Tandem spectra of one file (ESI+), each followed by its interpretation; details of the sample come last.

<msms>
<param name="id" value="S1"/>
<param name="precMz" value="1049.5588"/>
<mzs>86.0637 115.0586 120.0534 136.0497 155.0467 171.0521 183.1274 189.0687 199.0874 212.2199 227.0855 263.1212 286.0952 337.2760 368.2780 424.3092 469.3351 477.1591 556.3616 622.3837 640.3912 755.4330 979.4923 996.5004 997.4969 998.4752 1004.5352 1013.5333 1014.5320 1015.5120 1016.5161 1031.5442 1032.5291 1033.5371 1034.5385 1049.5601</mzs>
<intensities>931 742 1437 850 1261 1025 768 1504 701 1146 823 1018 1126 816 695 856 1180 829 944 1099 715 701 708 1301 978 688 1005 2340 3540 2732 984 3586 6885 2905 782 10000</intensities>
<assignment>"" "" "" "C6H6N3O+" "" "C5H7N4O3+" "" "" "C12H11N2O+" "" "" "" "" "C24H35N+•" "" "C27H40N2O2+•" "" "" "" "" "" "" "C53H63N12O7+" "" "" "" "C53H70N11O9+" "C54H69N12O8+" "" "C53H67N12O9+" "" "C54H71N12O9+" "C54H70N11O10+" "C54H71N11O10+•" "" "C54H73N12O10+ precursor"</assignment>
</msms>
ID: Tentative composition C54H73N12O10+. tR 4.4 min.

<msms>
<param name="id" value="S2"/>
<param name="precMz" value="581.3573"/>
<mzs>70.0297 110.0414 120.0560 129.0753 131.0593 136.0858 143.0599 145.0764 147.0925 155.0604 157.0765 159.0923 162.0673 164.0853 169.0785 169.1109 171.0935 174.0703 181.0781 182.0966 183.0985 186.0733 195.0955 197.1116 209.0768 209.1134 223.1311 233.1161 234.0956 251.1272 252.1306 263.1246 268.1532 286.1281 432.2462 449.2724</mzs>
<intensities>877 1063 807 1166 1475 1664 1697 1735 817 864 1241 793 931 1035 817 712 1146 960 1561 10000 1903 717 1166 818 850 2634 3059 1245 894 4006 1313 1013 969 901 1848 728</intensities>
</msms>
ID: By mass alone: 157.0765 C10H9N2+, 145.0764 C9H9N2+, 143.0599 C9H7N2+. tR 4.5 min.

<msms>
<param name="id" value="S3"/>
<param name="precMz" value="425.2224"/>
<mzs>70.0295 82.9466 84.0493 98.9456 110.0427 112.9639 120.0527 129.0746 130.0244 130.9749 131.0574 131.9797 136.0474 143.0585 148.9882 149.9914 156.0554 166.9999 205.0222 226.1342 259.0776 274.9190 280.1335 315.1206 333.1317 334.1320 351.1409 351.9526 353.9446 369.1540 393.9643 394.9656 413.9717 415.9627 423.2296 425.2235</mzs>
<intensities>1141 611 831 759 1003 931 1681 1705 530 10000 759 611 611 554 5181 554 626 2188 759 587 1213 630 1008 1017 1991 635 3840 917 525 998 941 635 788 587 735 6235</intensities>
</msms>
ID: By mass alone: 156.0554 C9H6N3+. tR 4.2 min.

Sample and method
Species named by the depositors: Skin microbe isolates
MS platform: impact HD
Setting: human skin isolate
Material: culture extract of skin isolate
Medium: TSB
Extract: SPE HLB, 100% MeOH elution
Project: Human Skin Microbiome Isolates
